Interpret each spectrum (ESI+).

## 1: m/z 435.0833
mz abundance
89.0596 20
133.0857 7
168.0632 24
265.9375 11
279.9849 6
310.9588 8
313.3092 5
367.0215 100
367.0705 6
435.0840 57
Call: Low-mass fragments fit 89.0596 C4H9O2+. Commonly read as 89.0596 (polyethylene glycol unit), though other structures fit. Formula: undetermined. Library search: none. Elutes at 10.2 min.

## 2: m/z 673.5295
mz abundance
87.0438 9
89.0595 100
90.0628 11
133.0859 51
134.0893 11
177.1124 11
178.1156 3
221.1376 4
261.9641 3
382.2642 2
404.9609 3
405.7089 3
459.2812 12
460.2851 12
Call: C34H74NO11+; most likely C34H70O11 as [M+NH4]+. No structure assigned. Likely class: Organooxygen compounds. The selected precursor is its M+1 isotope peak. Elutes at 10.4 min.

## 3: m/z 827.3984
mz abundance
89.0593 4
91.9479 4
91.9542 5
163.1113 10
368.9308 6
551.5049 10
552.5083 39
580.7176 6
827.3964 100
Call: Low-mass fragments fit 163.1113 C11H15O+, 89.0593 C4H9O2+. Formula: undetermined. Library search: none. Elutes at 10.7 min.

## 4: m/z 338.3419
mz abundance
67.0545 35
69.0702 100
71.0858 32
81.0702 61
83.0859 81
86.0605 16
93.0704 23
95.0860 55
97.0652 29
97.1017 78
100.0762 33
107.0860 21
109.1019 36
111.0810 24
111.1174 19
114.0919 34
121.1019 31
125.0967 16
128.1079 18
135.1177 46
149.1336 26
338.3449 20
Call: Tentatively the lipid FA 22:1 amide (C22H43NO, [M+H]+). Elutes at 11.4 min.
Peak formulas, by exact mass: 338.3449 precursor; 125.0967 C8H13O+; 121.1019 C9H13+; 114.0919 C6H12NO+; 111.1174 C8H15+; 111.0810 C7H11O+; 109.1019 C8H13+; 107.0860 C8H11+; 100.0762 C5H10NO+; 97.1017 C7H13+; 97.0652 C6H9O+; 95.0860 C7H11+; 93.0704 C7H9+; 86.0605 C4H8NO+; 83.0859 C6H11+; 81.0702 C6H9+; 71.0858 C5H11+; 69.0702 C5H9+; 67.0545 C5H7+

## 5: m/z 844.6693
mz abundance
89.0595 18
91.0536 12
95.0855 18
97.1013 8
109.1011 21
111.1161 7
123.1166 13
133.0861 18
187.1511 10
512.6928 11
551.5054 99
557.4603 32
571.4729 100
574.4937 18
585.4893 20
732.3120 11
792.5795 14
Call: Low-mass fragments fit 123.1166 C9H15+, 111.1161 C8H15+, 109.1011 C8H13+, 97.1013 C7H13+, 95.0855 C7H11+, 91.0536 C7H7+, 89.0595 C4H9O2+. Commonly read as 89.0595 (polyethylene glycol unit), though other structures fit. Formula: undetermined. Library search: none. Elutes at 11.8 min.

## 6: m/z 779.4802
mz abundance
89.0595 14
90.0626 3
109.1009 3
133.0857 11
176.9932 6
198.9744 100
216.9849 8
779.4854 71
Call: Low-mass fragments fit 89.0595 C4H9O2+. Formula: undetermined. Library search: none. Elutes at 12.6 min.

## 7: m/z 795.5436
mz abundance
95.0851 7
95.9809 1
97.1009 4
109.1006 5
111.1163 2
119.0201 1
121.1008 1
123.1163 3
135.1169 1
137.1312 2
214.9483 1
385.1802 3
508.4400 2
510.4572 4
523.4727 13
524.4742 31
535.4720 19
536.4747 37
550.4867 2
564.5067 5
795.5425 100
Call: Ion formula probably C39H80NaO14+. This ion alone may not settle the call. Elutes at 12.7 min.

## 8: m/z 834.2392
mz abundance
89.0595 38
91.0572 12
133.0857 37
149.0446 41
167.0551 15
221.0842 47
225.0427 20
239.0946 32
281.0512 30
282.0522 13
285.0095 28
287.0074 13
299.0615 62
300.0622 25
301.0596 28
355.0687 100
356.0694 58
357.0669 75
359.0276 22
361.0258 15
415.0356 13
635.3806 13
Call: Low-mass fragments fit 149.0446 C5H9O5+, 89.0595 C4H9O2+. Commonly read as 89.0595 (polyethylene glycol unit), though other structures fit. Formula: undetermined. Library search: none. Elutes at 13.4 min.

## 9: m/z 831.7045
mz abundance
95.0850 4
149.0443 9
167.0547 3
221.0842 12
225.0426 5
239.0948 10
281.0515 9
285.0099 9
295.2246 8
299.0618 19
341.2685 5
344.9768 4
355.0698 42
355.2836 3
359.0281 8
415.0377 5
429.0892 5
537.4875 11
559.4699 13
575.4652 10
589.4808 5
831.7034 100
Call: Low-mass fragments fit 149.0443 C5H9O5+, 95.0850 C7H11+. Formula: undetermined. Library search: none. Elutes at 13.5 min.

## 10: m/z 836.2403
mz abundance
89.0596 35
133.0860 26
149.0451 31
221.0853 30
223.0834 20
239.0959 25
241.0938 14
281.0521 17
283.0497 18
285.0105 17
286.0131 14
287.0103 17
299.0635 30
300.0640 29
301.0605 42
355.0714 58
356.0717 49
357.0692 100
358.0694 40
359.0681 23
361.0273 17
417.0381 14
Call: Low-mass fragments fit 89.0596 C4H9O2+. Commonly read as 89.0596 (polyethylene glycol unit), though other structures fit. Formula: undetermined. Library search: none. Elutes at 13.5 min.

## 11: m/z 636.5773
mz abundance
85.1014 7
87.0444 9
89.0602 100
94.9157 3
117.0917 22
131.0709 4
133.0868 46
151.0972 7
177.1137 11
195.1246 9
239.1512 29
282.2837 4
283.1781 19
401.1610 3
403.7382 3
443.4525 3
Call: Ion formula probably C36H78NO7+. Elutes at 13.5 min.
Ranked candidates for C36H74O7 [M+NH4]+: CCCCCCCCCCCCOCCOCCOCCOCCOCCOCCOCCCCCCCCCCCC 0.09; CCCCCCCCCCCCCCCCCCCCCCCCOCCOCCOCCOCCOCCOCCO (in silico) 0.08; not listed 0.83
Peak formulas, by exact mass: 151.0972 C6H15O4+; 131.0709 C6H11O3+; 117.0917 C6H13O2+; 87.0444 C4H7O2+; 85.1014 C6H13+

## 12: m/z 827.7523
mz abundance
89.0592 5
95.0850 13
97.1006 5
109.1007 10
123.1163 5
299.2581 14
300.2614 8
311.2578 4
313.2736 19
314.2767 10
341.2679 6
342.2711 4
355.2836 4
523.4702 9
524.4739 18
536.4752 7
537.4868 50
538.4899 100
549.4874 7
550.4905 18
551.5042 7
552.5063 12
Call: Ion formula probably C50H100NO7+. The selected precursor is its M+1 isotope peak. Elutes at 13.7 min.

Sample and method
Sample origin: Escherichia coli
Mass spectrometer: Orbitrap ID-X
Method: Orbitrap ID-X LC-MS/MS
Extract: methanol pellet extraction
Study: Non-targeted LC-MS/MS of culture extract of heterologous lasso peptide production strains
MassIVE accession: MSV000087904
